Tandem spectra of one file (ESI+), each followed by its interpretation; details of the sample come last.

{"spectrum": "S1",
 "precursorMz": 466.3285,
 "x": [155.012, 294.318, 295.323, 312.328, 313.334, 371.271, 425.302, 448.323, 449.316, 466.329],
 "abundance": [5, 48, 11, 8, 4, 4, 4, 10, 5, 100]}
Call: Tentative formulas, best first: C23H49NO6P+, score 0.28. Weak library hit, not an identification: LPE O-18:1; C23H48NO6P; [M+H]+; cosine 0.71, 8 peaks. RT 9.3 min.

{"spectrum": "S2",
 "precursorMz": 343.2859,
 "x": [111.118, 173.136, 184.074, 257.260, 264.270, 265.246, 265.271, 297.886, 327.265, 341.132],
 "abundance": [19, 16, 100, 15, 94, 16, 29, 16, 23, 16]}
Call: Fragments with one fitting formula: 111.118 C8H15+. RT 9.4 min.

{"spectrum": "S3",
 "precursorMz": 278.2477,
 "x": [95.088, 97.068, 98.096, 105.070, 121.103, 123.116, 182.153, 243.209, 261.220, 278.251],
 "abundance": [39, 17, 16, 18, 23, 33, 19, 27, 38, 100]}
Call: Best ion formula, uncertain: C18H32NO+. Some main peaks are unassigned, so the spectrum may be mixed. RT 9.4 min.

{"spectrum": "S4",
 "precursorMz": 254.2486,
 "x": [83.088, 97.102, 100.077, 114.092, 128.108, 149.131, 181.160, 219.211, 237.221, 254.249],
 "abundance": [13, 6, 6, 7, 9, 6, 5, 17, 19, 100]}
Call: Ion formula C16H32NO+; adduct and structure open. A better scan would help confirm this. RT 9.3 min.

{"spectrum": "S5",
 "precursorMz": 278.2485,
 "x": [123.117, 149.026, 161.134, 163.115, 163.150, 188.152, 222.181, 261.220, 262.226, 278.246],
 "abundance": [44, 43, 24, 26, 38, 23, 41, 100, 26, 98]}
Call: Fragments with one fitting formula: 163.150 C12H19+, 123.117 C9H15+. RT 9.3 min.

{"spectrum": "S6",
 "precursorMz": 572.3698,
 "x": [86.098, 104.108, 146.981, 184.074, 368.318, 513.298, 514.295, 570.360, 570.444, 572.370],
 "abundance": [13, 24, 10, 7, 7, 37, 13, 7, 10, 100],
 "assignment": ["", "C5H14NO+", "", "", "C22H42NO3+", "C25H47NaO7P+", "C24H46NNaO7P+", "", "", "C28H56NNaO7P+ (precursor)"]}
Call: Tentatively the lipid LPC 20:1 (C28H56NO7P, [M+Na]+). RT 9.3 min.

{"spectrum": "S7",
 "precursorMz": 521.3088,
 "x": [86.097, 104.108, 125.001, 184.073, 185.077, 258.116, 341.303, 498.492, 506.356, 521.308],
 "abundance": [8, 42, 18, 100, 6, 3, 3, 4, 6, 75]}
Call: Fragments with one fitting formula: 104.108 C5H14NO+, 86.097 C5H12N+. RT 9.4 min.

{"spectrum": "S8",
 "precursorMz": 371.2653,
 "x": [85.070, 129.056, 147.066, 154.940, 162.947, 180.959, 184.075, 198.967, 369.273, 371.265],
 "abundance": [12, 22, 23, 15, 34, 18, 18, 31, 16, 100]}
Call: Fragments with one fitting formula: 129.056 C6H9O3+. RT 9.4 min.

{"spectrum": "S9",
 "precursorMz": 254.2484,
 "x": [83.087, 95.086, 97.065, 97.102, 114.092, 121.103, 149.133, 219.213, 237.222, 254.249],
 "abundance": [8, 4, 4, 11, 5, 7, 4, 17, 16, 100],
 "assignment": ["C6H11+", "C7H11+", "C6H9O+", "C7H13+", "C6H12NO+", "C9H13+", "", "C16H27+", "C16H29O+", "C16H32NO+ (precursor)"]}
Call: Tentatively the lipid FA 16:1 amide (C16H31NO, [M+H]+). RT 9.3 min.

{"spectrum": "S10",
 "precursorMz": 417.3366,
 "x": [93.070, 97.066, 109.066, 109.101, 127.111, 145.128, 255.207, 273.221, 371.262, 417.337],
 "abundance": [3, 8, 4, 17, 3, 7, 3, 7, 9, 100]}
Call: Ion formula C27H45O3+; adduct and structure open. RT 9.4 min.

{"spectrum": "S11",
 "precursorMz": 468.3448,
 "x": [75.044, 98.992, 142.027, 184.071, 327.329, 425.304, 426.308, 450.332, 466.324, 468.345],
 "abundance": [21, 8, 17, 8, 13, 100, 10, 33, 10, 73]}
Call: Neutral losses: C2H8NO4P to 327.329. Fragments with one fitting formula: 75.044 C3H7O2+. RT 9.3 min.

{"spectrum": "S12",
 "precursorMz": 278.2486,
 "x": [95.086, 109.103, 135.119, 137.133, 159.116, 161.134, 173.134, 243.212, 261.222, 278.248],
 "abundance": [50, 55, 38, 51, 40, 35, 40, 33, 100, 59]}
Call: Best ion formula, uncertain: C18H32NO+. Some main peaks are unassigned, so the spectrum may be mixed. RT 9.3 min.

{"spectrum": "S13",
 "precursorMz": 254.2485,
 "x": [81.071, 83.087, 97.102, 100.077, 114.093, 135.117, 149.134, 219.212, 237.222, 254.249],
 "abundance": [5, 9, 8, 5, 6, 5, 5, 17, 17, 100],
 "assignment": ["C6H9+", "C6H11+", "C7H13+", "C5H10NO+", "C6H12NO+", "C10H15+", "", "C16H27+", "C16H29O+", "C16H32NO+ (precursor)"]}
Call: C16H32NO+; most likely C16H31NO as [M+H]+. No structure assigned. Likely class: Fatty Acyls. RT 9.3 min.

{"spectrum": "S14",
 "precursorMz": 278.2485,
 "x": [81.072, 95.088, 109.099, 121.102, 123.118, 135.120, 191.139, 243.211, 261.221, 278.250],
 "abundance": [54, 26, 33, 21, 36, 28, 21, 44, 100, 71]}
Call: Best ion formula, uncertain: C18H32NO+. RT 9.3 min.

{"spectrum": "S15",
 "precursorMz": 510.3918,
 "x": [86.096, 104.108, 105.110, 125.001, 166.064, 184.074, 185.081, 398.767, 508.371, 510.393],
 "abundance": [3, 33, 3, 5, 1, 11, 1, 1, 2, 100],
 "assignment": ["C5H12N+", "C5H14NO+", "", "C2H6O4P+", "C5H13NO3P+", "C5H15NO4P+", "", "", "", "C26H57NO6P+ (precursor)"]}
Call: Tentatively the lipid LPC O-18:0 (C26H56NO6P, [M+H]+). A better scan would help confirm this. RT 9.4 min.

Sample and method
Sample origin: Mus musculus
Mass spectrometer: maXis 4G
Preparation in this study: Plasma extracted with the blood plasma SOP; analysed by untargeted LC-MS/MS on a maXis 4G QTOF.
Sample metadata: group: germ-free mouse
Data set: Nobel twin study blood plasma
